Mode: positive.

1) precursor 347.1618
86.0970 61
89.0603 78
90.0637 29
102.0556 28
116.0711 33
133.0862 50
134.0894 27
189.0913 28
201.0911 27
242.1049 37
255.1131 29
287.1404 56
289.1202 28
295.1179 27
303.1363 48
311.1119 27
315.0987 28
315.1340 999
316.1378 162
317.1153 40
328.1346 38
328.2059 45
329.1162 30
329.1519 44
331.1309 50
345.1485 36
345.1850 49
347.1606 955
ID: Ion C18H23N2O5+, likely [M+H]+ of C18H22N2O5; structure open. Retention 3.5 min.
Assigned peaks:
  347.1606: precursor
  331.1309: C17H19N2O5+ loss of CH4
  329.1519: C18H21N2O4+ loss of H2O
  315.1340: C17H19N2O4+ loss of CH4O
  303.1363: C16H19N2O4+ loss of C2H4O
  287.1404: C16H19N2O3+ loss of C2H4O2
  86.0970: C5H12N+

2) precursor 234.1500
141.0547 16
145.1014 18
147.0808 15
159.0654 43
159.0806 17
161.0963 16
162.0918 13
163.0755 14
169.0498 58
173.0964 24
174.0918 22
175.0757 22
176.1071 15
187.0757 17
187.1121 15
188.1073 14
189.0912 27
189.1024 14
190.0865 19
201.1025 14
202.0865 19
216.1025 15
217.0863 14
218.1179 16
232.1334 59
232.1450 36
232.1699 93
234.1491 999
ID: Best ion formula, uncertain: C14H20NO2+. Retention 3.5 min.

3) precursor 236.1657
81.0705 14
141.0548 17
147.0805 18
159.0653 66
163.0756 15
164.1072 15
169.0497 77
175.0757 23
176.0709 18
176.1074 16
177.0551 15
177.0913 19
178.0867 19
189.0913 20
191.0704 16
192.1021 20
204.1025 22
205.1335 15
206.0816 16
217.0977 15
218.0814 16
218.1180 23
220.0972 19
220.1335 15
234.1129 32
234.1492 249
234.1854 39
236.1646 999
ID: Best ion formula, uncertain: C14H22NO2+. Retention 3.5 min.

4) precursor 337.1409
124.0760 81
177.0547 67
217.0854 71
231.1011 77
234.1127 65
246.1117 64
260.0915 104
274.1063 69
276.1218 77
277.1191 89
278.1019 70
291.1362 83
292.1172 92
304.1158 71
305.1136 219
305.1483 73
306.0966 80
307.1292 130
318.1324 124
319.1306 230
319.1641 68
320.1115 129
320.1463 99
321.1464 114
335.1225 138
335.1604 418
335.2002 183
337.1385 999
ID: Best ion formula, uncertain: C16H21N2O6+. Retention 3.5 min.
Assigned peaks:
  337.1385: precursor
  319.1306: C16H19N2O5+ loss of H2O
  307.1292: C15H19N2O5+ loss of CH2O
  306.0966: C15H16NO6+ loss of CH5N
  305.1136: C15H17N2O5+ loss of CH4O
  292.1172: C15H18NO5+ loss of CH3NO
  291.1362: C15H19N2O4+ loss of CH2O2
  278.1019: C14H16NO5+ loss of C2H5NO
  277.1191: C14H17N2O4+ loss of C2H4O2
  260.0915: C14H14NO4+ loss of C2H7NO2
  246.1117: C14H16NO3+ loss of C2H5NO3
  234.1127: C13H16NO3+ loss of C3H5NO3
  231.1011: C14H15O3+ loss of C2H6N2O3
  217.0854: C13H13O3+ loss of C3H8N2O3
  177.0547: C10H9O3+ loss of C6H12N2O3
  124.0760: C7H10NO+

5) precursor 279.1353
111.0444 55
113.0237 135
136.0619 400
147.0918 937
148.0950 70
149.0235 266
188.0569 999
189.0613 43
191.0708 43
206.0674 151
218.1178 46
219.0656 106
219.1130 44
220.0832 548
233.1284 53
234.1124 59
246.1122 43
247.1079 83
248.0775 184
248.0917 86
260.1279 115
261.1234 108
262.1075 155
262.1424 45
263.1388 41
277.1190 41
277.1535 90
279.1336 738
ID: Composition C14H19N2O4+; not identified further. A better scan would help confirm this. Retention 3.5 min.

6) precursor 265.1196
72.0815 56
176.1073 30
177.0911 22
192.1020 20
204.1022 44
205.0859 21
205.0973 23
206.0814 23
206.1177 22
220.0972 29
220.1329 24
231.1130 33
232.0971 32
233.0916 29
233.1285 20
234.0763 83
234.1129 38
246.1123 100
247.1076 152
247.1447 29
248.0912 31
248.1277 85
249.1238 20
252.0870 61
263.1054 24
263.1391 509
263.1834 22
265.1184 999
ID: Best ion formula, uncertain: C13H17N2O4+. Retention 3.5 min.

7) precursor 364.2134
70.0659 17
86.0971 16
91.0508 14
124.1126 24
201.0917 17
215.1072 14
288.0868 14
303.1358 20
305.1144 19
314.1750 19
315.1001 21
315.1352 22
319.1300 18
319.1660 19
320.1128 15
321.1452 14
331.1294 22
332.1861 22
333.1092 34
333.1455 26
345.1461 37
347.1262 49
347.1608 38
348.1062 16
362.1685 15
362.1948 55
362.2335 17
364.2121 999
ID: Best ion formula, uncertain: C20H30NO5+. A better scan would help confirm this. Retention 3.5 min.

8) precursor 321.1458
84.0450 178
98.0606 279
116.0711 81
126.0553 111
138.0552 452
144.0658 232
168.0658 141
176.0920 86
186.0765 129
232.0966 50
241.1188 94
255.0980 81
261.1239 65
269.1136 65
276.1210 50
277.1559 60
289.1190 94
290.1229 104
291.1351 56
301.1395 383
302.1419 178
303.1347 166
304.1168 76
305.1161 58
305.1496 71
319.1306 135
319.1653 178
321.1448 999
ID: Composition C16H21N2O5+; not identified further. A better scan would help confirm this. Retention 3.5 min.
Assigned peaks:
  321.1448: precursor
  303.1347: C16H19N2O4+ loss of H2O
  291.1351: C15H19N2O4+ loss of CH2O
  289.1190: C15H17N2O4+ loss of CH4O
  277.1559: C15H21N2O3+ loss of CO2
  269.1136: C12H17N2O5+ loss of C4H4
  261.1239: C14H17N2O3+ loss of C2H4O2
  255.0980: C11H15N2O5+ loss of C5H6
  241.1188: C11H17N2O4+ loss of C5H4O
  232.0966: C13H14NO3+ loss of C3H7NO2
  186.0765: C8H12NO4+ loss of C8H9NO
  176.0920: C7H14NO4+ loss of C9H7NO
  168.0658: C8H10NO3+ loss of C8H11NO2
  144.0658: C6H10NO3+ loss of C10H11NO2
  138.0552: C7H8NO2+ loss of C9H13NO3
  126.0553: C6H8NO2+ loss of C10H13NO3
  116.0711: C5H10NO2+
  98.0606: C5H8NO+
  84.0450: C4H6NO+

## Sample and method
Listed for the study as a whole: Synechococcus, environmental samples
MS platform: Q Exactive HF-X
Preparation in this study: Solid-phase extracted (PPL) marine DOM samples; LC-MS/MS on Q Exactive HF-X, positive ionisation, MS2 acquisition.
Method: positive mode, MS2, Q Exactive HF-X
Title: DOM Interlab-LCMS 2021 - lab 18
